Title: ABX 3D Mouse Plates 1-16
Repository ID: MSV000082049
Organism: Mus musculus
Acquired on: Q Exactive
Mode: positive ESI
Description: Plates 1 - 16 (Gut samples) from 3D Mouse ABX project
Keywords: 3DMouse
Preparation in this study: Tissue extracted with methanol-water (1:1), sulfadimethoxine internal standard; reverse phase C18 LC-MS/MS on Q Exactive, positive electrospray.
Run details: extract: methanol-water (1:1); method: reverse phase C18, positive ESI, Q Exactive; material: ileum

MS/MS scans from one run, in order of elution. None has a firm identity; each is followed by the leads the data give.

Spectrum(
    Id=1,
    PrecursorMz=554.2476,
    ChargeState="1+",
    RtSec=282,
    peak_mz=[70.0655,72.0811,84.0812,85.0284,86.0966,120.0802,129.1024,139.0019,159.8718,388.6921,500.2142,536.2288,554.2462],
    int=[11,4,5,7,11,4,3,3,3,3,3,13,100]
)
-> Fragments with one fitting formula: 129.1024 C6H13N2O+, 86.0966 C5H12N+, 85.0284 C4H5O2+, 84.0812 C5H10N+, 72.0811 C4H10N+, 70.0655 C4H8N+.

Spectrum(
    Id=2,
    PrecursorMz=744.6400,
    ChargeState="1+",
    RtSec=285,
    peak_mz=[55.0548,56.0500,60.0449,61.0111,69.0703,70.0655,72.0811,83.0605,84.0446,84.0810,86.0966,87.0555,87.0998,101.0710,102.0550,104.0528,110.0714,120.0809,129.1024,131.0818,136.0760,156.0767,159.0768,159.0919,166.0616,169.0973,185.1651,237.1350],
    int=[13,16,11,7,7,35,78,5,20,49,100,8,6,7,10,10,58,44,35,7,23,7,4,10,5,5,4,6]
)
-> Fragments with one fitting formula: 159.0919 C10H11N2+, 156.0767 C6H10N3O2+, 136.0760 C8H10NO+, 131.0818 C5H11N2O2+, 129.1024 C6H13N2O+, 120.0809 C8H10N+, 110.0714 C5H8N3+, 102.0550 C4H8NO2+, 101.0710 C4H9N2O+, 87.0555 C3H7N2O+, 86.0966 C5H12N+, 84.0810 C5H10N+, 84.0446 C4H6NO+, 72.0811 C4H10N+, 70.0655 C4H8N+, 69.0703 C5H9+, 60.0449 C2H6NO+, 56.0500 C3H6N+, 55.0548 C4H7+.

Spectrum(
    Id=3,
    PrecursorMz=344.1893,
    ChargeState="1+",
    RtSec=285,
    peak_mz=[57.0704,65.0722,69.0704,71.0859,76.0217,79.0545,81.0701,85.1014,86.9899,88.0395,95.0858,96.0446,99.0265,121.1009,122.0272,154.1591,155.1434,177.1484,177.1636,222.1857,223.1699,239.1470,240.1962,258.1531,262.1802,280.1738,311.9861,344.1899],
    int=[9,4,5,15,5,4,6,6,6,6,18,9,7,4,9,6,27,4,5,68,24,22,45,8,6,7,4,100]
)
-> Likely formula C17H29NO4S ([M+H]+, ion C17H30NO4S+). Class: Carboxylic acids and derivatives.
Assigned peaks: 344.1899 C17H30NO4S+ (precursor); 280.1738 C16H26NOS+; 262.1802 C16H24NO2+; 258.1531 C13H24NO2S+; 240.1962 C14H26NO2+; 239.1470 C14H23OS+; 223.1699 C14H23O2+; 222.1857 C14H24NO+; 177.1636 C13H21+; 177.1484 C9H21O3+; 155.1434 C10H19O+; 154.1591 C10H20N+; 122.0272 C3H8NO2S+; 121.1009 C9H13+; 99.0265 C5H7S+; 96.0446 C5H6NO+; 95.0858 C7H11+; 88.0395 C3H6NO2+; 86.9899 C3H3OS+; 85.1014 C6H13+; 81.0701 C6H9+; 79.0545 C6H7+; 76.0217 C2H6NS+; 71.0859 C5H11+; 69.0704 C5H9+; 57.0704 C4H9+

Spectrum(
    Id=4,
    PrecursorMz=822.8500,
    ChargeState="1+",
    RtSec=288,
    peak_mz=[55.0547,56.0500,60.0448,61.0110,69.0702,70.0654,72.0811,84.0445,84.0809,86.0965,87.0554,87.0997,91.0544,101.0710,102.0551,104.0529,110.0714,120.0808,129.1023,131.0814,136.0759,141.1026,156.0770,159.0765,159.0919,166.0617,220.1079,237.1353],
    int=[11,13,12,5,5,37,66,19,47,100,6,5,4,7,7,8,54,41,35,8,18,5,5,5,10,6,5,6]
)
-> Fragments with one fitting formula: 159.0919 C10H11N2+, 159.0765 C6H11N2O3+, 156.0770 C6H10N3O2+, 136.0759 C8H10NO+, 131.0814 C5H11N2O2+, 129.1023 C6H13N2O+, 120.0808 C8H10N+, 110.0714 C5H8N3+, 102.0551 C4H8NO2+, 101.0710 C4H9N2O+, 87.0554 C3H7N2O+, 86.0965 C5H12N+, 84.0809 C5H10N+, 84.0445 C4H6NO+, 72.0811 C4H10N+, 70.0654 C4H8N+, 60.0448 C2H6NO+, 56.0500 C3H6N+, 55.0547 C4H7+.

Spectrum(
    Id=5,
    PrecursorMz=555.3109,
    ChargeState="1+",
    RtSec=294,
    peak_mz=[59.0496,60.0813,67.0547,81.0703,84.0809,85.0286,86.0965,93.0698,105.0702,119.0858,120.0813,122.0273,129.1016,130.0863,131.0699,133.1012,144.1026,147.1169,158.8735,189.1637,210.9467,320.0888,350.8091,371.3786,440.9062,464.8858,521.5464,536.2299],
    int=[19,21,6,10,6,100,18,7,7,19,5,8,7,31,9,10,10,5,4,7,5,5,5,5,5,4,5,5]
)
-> Fragments with one fitting formula: 147.1169 C11H15+, 144.1026 C7H14NO2+, 133.1012 C10H13+, 130.0863 C6H12NO2+, 120.0813 C8H10N+, 119.0858 C9H11+, 105.0702 C8H9+, 93.0698 C7H9+, 86.0965 C5H12N+, 85.0286 C4H5O2+, 84.0809 C5H10N+, 81.0703 C6H9+, 67.0547 C5H7+, 60.0813 C3H10N+, 59.0496 C3H7O+.

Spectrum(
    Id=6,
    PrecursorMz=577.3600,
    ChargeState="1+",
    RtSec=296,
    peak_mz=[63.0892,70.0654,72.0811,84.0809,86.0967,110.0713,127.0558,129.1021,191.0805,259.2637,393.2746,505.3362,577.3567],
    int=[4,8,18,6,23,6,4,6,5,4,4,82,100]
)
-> Fragments with one fitting formula: 110.0713 C5H8N3+, 86.0967 C5H12N+, 84.0809 C5H10N+, 72.0811 C4H10N+, 70.0654 C4H8N+.

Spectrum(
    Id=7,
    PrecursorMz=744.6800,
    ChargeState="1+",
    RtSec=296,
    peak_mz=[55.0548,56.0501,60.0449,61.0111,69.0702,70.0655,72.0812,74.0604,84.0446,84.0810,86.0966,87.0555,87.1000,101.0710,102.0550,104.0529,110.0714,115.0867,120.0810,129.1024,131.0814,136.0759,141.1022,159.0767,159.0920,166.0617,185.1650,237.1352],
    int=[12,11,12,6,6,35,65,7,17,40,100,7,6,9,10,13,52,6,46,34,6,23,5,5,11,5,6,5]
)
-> Fragments with one fitting formula: 159.0920 C10H11N2+, 159.0767 C6H11N2O3+, 141.1022 C7H13N2O+, 136.0759 C8H10NO+, 131.0814 C5H11N2O2+, 129.1024 C6H13N2O+, 120.0810 C8H10N+, 115.0867 C5H11N2O+, 110.0714 C5H8N3+, 102.0550 C4H8NO2+, 101.0710 C4H9N2O+, 87.0555 C3H7N2O+, 86.0966 C5H12N+, 84.0810 C5H10N+, 84.0446 C4H6NO+, 74.0604 C3H8NO+, 72.0812 C4H10N+, 70.0655 C4H8N+, 69.0702 C5H9+, 60.0449 C2H6NO+, 56.0501 C3H6N+, 55.0548 C4H7+. Ranked ion formulas (unconfirmed): C43H90N3O6+ 0.25.

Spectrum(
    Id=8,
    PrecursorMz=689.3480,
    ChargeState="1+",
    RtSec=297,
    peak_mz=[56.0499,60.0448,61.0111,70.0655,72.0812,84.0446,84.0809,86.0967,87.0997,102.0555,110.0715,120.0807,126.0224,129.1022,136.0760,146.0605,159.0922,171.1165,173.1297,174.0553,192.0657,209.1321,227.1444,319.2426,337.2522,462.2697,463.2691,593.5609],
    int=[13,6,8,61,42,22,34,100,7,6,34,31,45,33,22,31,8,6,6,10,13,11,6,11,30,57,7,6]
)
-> Fragments with one fitting formula: 171.1165 C13H15+, 159.0922 C10H11N2+, 136.0760 C8H10NO+, 129.1022 C6H13N2O+, 120.0807 C8H10N+, 110.0715 C5H8N3+, 102.0555 C4H8NO2+, 86.0967 C5H12N+, 84.0809 C5H10N+, 84.0446 C4H6NO+, 72.0812 C4H10N+, 70.0655 C4H8N+, 60.0448 C2H6NO+, 56.0499 C3H6N+.

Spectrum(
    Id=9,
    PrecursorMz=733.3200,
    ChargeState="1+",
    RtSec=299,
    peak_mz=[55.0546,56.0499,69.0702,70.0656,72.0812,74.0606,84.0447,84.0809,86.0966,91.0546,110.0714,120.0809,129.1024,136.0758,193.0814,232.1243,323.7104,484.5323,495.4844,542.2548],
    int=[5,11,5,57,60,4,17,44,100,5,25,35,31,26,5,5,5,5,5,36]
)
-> Fragments with one fitting formula: 136.0758 C8H10NO+, 129.1024 C6H13N2O+, 120.0809 C8H10N+, 110.0714 C5H8N3+, 86.0966 C5H12N+, 84.0809 C5H10N+, 84.0447 C4H6NO+, 72.0812 C4H10N+, 70.0656 C4H8N+, 56.0499 C3H6N+, 55.0546 C4H7+.

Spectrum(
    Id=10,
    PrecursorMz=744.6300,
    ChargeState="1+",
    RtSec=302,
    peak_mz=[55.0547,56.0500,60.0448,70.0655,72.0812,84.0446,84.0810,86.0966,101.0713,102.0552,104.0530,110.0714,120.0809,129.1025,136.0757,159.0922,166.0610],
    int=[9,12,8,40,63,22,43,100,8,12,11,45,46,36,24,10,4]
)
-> Fragments with one fitting formula: 159.0922 C10H11N2+, 136.0757 C8H10NO+, 129.1025 C6H13N2O+, 120.0809 C8H10N+, 110.0714 C5H8N3+, 102.0552 C4H8NO2+, 101.0713 C4H9N2O+, 86.0966 C5H12N+, 84.0810 C5H10N+, 84.0446 C4H6NO+, 72.0812 C4H10N+, 70.0655 C4H8N+, 60.0448 C2H6NO+, 56.0500 C3H6N+, 55.0547 C4H7+.

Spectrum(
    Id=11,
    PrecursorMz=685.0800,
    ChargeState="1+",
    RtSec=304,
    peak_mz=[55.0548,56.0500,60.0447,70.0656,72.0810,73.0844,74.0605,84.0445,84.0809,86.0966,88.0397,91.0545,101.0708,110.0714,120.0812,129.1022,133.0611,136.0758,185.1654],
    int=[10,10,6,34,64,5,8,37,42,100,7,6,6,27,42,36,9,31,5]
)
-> Fragments with one fitting formula: 136.0758 C8H10NO+, 129.1022 C6H13N2O+, 120.0812 C8H10N+, 110.0714 C5H8N3+, 101.0708 C4H9N2O+, 91.0545 C7H7+, 88.0397 C3H6NO2+, 86.0966 C5H12N+, 84.0809 C5H10N+, 84.0445 C4H6NO+, 74.0605 C3H8NO+, 72.0810 C4H10N+, 70.0656 C4H8N+, 60.0447 C2H6NO+, 56.0500 C3H6N+, 55.0548 C4H7+.

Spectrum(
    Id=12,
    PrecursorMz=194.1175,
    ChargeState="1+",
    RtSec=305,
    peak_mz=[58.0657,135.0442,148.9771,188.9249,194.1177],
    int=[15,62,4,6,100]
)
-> [M]+ of C11H16NO2; best candidate, uncertain: (4-carboxyphenyl)methyl-trimethylazanium, C[N+](C)(C)Cc1ccc(C(=O)O)cc1.
Candidates for C11H16NO2 [M]+, with the chance of each: (4-carboxyphenyl)methyl-trimethylazanium, C[N+](C)(C)Cc1ccc(C(=O)O)cc1: 0.57; (3-carboxyphenyl)methyl-trimethylazanium, C[N+](C)(C)Cc1cccc(C(=O)O)c1: 0.06; none of these: 0.37
Assigned peaks: 194.1177 C11H16NO2+ (precursor); 135.0442 C8H7O2+; 58.0657 C3H8N+

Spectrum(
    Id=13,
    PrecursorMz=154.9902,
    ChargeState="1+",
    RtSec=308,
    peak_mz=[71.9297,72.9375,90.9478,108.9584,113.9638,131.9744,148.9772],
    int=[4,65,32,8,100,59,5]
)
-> Likely inorganic or metal-containing ion.

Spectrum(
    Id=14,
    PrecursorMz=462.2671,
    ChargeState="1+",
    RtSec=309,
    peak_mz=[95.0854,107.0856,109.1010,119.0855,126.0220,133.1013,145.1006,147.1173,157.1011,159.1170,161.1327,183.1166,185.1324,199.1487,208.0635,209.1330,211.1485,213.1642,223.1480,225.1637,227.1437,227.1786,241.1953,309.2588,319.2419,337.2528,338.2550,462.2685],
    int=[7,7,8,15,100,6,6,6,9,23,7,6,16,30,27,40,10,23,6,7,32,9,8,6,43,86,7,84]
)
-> Best ion formula, uncertain: C26H40NO4S+.
Assigned peaks: 462.2685 C26H40NO4S+ (precursor); 337.2528 C24H33O+; 319.2419 C24H31+; 309.2588 C23H33+; 241.1953 C18H25+; 227.1437 C16H19O+; 225.1637 C17H21+; 223.1480 C17H19+; 213.1642 C16H21+; 211.1485 C16H19+; 209.1330 C16H17+; 208.0635 C7H14NO4S+; 199.1487 C15H19+; 185.1324 C14H17+; 183.1166 C14H15+; 161.1327 C12H17+; 159.1170 C12H15+; 157.1011 C12H13+; 147.1173 C11H15+; 145.1006 C11H13+; 133.1013 C10H13+; 126.0220 C2H8NO3S+; 119.0855 C9H11+; 109.1010 C8H13+; 107.0856 C8H11+; 95.0854 C7H11+

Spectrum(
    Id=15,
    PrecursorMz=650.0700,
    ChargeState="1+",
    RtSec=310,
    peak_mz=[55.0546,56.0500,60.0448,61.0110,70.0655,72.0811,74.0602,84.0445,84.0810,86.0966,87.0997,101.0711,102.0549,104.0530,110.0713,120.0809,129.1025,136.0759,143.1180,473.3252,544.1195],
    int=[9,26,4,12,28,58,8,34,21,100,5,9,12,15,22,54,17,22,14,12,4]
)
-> Fragments with one fitting formula: 143.1180 C7H15N2O+, 136.0759 C8H10NO+, 129.1025 C6H13N2O+, 120.0809 C8H10N+, 110.0713 C5H8N3+, 102.0549 C4H8NO2+, 101.0711 C4H9N2O+, 86.0966 C5H12N+, 84.0810 C5H10N+, 84.0445 C4H6NO+, 74.0602 C3H8NO+, 72.0811 C4H10N+, 70.0655 C4H8N+, 56.0500 C3H6N+, 55.0546 C4H7+.

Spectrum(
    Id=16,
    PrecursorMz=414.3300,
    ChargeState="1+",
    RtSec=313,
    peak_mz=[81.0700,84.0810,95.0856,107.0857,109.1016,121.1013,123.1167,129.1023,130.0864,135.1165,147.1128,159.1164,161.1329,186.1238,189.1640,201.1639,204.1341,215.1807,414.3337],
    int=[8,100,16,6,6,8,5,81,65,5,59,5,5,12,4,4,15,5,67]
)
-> Fragments with one fitting formula: 161.1329 C12H17+, 147.1128 C6H15N2O2+, 130.0864 C6H12NO2+, 129.1023 C6H13N2O+, 121.1013 C9H13+, 109.1016 C8H13+, 107.0857 C8H11+, 95.0856 C7H11+, 84.0810 C5H10N+, 81.0700 C6H9+.

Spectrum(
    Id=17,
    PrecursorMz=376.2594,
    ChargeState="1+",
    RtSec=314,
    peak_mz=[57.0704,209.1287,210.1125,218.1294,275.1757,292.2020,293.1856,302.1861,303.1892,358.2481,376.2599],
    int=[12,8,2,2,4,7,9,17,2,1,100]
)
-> [M+H]+ of C21H33N3O3, probably CC(C)(C)C(=O)Nc1cc(NC(=O)C(C)(C)C)cc(NC(=O)C(C)(C)C)c1. Class: Benzene and substituted derivatives.
Candidates for C21H33N3O3 [M+H]+, with the chance of each: CC(C)(C)C(=O)Nc1cc(NC(=O)C(C)(C)C)cc(NC(=O)C(C)(C)C)c1: 0.76; none of these: 0.24
Assigned peaks: 376.2599 C21H34N3O3+ (precursor); 358.2481 C21H32N3O2+; 302.1861 C17H24N3O2+; 293.1856 C16H25N2O3+; 292.2020 C16H26N3O2+; 275.1757 C16H23N2O2+; 218.1294 C12H16N3O+; 210.1125 C11H16NO3+; 209.1287 C11H17N2O2+; 57.0704 C4H9+

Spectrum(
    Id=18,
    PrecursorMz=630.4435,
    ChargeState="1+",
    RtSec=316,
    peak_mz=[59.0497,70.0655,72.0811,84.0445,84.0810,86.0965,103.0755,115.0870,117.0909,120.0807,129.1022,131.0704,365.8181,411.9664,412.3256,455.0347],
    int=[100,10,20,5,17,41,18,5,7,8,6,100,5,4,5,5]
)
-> Best ion formula, uncertain: C30H64NO12+.
Assigned peaks: 131.0704 C6H11O3+; 117.0909 C6H13O2+; 103.0755 C5H11O2+; 59.0497 C3H7O+

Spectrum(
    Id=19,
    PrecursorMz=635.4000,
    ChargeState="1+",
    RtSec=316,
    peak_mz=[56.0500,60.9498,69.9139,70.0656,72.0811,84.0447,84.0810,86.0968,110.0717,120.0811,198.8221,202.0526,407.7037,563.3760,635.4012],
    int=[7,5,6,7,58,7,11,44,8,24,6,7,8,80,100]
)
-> Fragments with one fitting formula: 120.0811 C8H10N+, 110.0717 C5H8N3+, 86.0968 C5H12N+, 84.0810 C5H10N+, 84.0447 C4H6NO+, 72.0811 C4H10N+, 70.0656 C4H8N+, 56.0500 C3H6N+.
